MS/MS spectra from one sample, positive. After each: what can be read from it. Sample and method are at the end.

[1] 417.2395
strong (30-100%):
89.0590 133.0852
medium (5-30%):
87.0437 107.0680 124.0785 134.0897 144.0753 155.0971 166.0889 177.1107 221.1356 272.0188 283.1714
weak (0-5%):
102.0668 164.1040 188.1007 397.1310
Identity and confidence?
Probably not a sample metabolite as such: magnesium adduct ion, MgC13H37N4O9+. (p = 0.59). Elutes at 2.6 min.

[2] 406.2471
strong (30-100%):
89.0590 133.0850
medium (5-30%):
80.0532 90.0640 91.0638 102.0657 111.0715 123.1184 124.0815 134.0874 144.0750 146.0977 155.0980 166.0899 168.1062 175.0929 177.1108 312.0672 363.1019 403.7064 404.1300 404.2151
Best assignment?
By mass alone: 144.0750 C5H10N3O2+, 89.0590 C4H9O2+. Commonly read as 89.0590 (polyethylene glycol unit), though other structures fit. Elutes at 2.6 min.

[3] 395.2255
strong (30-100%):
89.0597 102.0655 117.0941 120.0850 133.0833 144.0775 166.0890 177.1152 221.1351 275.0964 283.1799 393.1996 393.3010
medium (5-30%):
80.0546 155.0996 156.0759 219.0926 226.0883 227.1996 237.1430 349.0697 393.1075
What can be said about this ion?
By mass alone: 89.0597 C4H9O2+. Commonly read as 89.0597 (polyethylene glycol unit), though other structures fit. Elutes at 2.6 min.

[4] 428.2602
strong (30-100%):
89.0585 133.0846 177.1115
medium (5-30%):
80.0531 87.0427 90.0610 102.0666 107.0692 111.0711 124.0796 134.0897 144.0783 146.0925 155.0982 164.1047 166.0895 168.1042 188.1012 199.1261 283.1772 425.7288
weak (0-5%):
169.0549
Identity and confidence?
By mass alone: 107.0692 C4H11O3+, 89.0585 C4H9O2+, 87.0427 C4H7O2+. Commonly read as 89.0585 (polyethylene glycol unit), though other structures fit. Elutes at 2.6 min.

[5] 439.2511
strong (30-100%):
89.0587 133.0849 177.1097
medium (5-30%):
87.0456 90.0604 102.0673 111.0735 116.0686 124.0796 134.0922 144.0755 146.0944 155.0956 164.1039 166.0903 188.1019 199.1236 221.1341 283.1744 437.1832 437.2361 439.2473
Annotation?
By mass alone: 116.0686 C5H10NO2+, 89.0587 C4H9O2+. Commonly read as 89.0587 (polyethylene glycol unit), though other structures fit. Elutes at 2.6 min.

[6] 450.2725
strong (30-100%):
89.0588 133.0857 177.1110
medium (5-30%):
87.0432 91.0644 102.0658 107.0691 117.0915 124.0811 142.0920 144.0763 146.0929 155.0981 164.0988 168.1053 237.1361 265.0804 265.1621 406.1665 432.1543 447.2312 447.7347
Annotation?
By mass alone: 133.0857 C6H13O3+, 107.0691 C4H11O3+, 89.0588 C4H9O2+, 87.0432 C4H7O2+. Commonly read as 133.0857 (polyethylene glycol unit), 89.0588 (polyethylene glycol unit), though other structures fit. Elutes at 2.6 min.

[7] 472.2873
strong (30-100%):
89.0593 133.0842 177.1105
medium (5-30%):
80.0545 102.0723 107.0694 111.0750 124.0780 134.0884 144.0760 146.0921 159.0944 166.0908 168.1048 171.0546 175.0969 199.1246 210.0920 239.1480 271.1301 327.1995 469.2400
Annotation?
By mass alone: 107.0694 C4H11O3+, 89.0593 C4H9O2+. Commonly read as 89.0593 (polyethylene glycol unit), though other structures fit. Elutes at 2.6 min.

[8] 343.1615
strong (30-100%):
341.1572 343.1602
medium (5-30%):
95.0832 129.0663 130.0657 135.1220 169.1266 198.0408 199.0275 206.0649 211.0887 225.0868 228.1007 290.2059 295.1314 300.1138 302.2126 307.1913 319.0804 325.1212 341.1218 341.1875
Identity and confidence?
Ion formula C17H24N2NaO4+; adduct and structure open. This ion alone may not settle the call. Elutes at 2.6 min.

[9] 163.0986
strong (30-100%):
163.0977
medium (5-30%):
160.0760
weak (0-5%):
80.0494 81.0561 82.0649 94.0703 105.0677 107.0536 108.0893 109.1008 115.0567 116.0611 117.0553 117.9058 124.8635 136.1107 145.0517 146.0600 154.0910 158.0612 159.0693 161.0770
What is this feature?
Neutral losses: C2H6O to 117.0553. By mass alone: 109.1008 C8H13+, 82.0649 C5H8N+, 80.0494 C5H6N+. Elutes at 2.7 min.

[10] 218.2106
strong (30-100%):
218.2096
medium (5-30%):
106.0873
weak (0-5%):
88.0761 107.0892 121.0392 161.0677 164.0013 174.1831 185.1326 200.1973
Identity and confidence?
Best ion formula, uncertain: C12H28NO2+. Elutes at 2.7 min.

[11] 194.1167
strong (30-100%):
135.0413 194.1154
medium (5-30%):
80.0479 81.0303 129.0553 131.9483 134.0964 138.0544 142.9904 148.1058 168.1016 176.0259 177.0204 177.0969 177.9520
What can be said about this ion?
Best ion formula, uncertain: C11H16NO2+. Elutes at 2.7 min.

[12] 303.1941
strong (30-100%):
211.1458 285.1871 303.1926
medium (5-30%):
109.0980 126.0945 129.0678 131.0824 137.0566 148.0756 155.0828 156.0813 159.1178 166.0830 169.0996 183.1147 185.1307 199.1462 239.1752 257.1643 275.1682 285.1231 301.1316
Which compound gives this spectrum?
Best ion formula, uncertain: C19H27O3+. A better scan would help confirm this. Some main peaks are unassigned, so the spectrum may be mixed. Elutes at 2.7 min.

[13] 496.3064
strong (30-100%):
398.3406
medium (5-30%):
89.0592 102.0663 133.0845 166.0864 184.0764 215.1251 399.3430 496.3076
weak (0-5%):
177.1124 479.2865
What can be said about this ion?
Best ion formula, uncertain: C27H46NO5S+. A better scan would help confirm this. (p = 0.54). Elutes at 2.7 min.
Annotated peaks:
  215.1251 C11H19O4+
  398.3406 C27H44NO+ (H2O4S lost)
  496.3076 C27H46NO5S+ (precursor)

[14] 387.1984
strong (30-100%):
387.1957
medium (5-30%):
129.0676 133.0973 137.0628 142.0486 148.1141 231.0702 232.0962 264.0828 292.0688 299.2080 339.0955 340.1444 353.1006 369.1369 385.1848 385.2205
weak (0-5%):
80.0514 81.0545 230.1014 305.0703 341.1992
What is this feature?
Ion formula C17H32NaO8+; adduct and structure open. This ion alone may not settle the call. Elutes at 2.7 min.

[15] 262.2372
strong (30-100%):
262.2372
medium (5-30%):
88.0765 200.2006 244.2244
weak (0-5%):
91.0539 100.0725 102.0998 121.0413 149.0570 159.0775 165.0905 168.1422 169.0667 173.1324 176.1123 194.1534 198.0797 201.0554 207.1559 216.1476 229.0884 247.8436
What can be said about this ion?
Likely formula C14H31NO3 ([M+H]+, ion C14H32NO3+). Elutes at 2.7 min.

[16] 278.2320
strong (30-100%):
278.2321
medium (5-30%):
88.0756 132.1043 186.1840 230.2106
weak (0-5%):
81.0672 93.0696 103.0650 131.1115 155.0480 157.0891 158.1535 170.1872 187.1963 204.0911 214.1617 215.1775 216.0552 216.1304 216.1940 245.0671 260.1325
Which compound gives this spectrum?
Best ion formula, uncertain: C14H32NO4+. (p = 0.57). Elutes at 2.8 min.
Annotated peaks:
  88.0756 C4H10NO+ (C10H22O3 lost)
  93.0696 C7H9+ (C7H23NO4 lost)
  158.1535 C9H20NO+ (C5H12O3 lost)
  186.1840 C11H24NO+ (C3H8O3 lost)
  216.1940 C12H26NO2+ (C2H6O2 lost)
  230.2106 C13H28NO2+ (CH4O2 lost)
  278.2321 C14H32NO4+ (precursor)

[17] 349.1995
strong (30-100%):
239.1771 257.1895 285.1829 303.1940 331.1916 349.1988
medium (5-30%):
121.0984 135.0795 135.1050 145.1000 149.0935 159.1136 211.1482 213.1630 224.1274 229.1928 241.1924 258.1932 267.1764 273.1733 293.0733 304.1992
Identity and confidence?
Likely formula C20H28O5 ([M+H]+, ion C20H29O5+). (p = 0.80). Elutes at 2.8 min.
Annotated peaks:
  135.0795 C9H11O+
  145.1000 C11H13+
  213.1630 C16H21+ (C4H8O5 lost)
  229.1928 C17H25+ (C3H4O5 lost)
  239.1771 C18H23+ (C2H6O5 lost)
  241.1924 C18H25+ (C2H4O5 lost)
  257.1895 C18H25O+ (C2H4O4 lost)
  285.1829 C19H25O2+ (CH2O2 + H2O lost)
  303.1940 C19H27O3+ (CH2O2 lost)
  349.1988 C20H29O5+ (precursor)

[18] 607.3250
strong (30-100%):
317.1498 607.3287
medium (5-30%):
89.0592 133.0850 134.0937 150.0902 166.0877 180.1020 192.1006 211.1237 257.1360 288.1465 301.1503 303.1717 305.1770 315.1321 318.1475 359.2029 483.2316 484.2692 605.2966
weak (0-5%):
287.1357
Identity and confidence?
By mass alone: 89.0592 C4H9O2+. Commonly read as 89.0592 (polyethylene glycol unit), though other structures fit. Elutes at 2.8 min.

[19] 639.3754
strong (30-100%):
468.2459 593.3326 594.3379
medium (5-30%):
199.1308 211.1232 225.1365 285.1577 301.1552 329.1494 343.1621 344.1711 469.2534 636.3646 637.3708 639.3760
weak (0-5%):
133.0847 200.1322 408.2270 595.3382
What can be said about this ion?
Likely formula C35H50N4O7 ([M+H]+, ion C35H51N4O7+). Class: Tetrapyrroles and derivatives. (p = 0.88). Elutes at 2.9 min.
Annotated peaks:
  199.1308 C11H19O3+
  225.1365 C15H17N2+
  285.1577 C17H21N2O2+
  301.1552 C22H21O+
  343.1621 C19H23N2O4+
  408.2270 C24H30N3O3+
  468.2459 C26H34N3O5+ (C9H17NO2 lost)
  469.2534 C28H37O6+ (C7H14N4O lost)
  593.3326 C33H45N4O6+ (C2H6O lost)
  639.3760 C35H51N4O7+ (precursor)

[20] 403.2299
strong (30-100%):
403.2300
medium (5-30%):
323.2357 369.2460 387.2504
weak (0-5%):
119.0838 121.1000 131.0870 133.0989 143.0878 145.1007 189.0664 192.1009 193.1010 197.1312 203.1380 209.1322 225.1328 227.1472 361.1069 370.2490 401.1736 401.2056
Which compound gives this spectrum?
Best ion formula, uncertain: C24H35O3S+. A better scan would help confirm this. Elutes at 2.9 min.

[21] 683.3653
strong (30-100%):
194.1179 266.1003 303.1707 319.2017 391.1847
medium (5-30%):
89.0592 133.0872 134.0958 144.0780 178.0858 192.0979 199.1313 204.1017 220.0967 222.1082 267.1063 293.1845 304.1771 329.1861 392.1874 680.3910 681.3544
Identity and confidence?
By mass alone: 134.0958 C9H12N+, 89.0592 C4H9O2+. Elutes at 2.9 min.

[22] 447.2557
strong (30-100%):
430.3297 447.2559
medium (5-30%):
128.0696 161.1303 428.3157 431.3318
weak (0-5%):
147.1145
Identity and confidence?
Best ion formula, uncertain: C20H40NaO9+. This ion alone may not settle the call. Some main peaks are unassigned, so the spectrum may be mixed. Elutes at 2.9 min.

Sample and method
Species: Homo sapiens
Mass spectrometer: maXis
Sample: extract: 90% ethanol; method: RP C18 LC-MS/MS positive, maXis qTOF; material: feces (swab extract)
Study: AMG 500 antibiotics 09222016
Keywords: Fecal, American Gut, antibiotic
